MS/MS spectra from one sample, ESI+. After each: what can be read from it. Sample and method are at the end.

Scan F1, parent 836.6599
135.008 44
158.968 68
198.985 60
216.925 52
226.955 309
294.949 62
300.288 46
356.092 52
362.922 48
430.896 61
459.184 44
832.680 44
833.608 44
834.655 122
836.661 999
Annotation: Tentative composition C49H91NO7P+. A better scan would help confirm this. Observed at 624 s.

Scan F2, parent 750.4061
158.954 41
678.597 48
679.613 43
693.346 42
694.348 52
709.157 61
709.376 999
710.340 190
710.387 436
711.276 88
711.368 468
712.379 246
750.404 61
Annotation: Tentative formulas, best first: C39H60NO13+, score 0.19. Observed at 631 s.

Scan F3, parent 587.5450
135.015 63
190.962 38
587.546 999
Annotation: Reads as inorganic or metal-containing ion. A better scan would help confirm this. Estimated probability 0.75. Observed at 636 s.

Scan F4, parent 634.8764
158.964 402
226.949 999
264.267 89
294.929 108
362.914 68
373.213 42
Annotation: Reads as inorganic or metal-containing ion. Estimated probability 0.80. Observed at 728 s.

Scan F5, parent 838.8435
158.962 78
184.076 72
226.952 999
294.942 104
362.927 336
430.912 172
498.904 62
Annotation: Probably not a sample metabolite as such: salt cluster ion, C12H8O20F6Na11+. Estimated probability 0.89. Observed at 735 s.

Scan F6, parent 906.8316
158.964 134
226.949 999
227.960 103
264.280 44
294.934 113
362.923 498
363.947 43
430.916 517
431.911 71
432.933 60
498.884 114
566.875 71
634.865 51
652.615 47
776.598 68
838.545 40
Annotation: Probably not a sample metabolite as such: salt cluster ion, C13H13O26Na14+. Estimated probability 0.90. Observed at 736 s.

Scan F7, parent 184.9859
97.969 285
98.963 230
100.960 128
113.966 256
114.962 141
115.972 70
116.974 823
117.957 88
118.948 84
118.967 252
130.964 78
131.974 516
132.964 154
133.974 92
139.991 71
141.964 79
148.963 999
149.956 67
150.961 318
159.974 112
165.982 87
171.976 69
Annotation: Reads as inorganic or metal-containing ion. Estimated probability 0.80. Observed at 743 s.

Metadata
Source given for the study: animalia
Acquired on: maXis
Preparation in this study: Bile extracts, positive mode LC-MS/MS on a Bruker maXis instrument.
Method: positive mode LC-MS/MS, maXis
Material: bile
Dataset: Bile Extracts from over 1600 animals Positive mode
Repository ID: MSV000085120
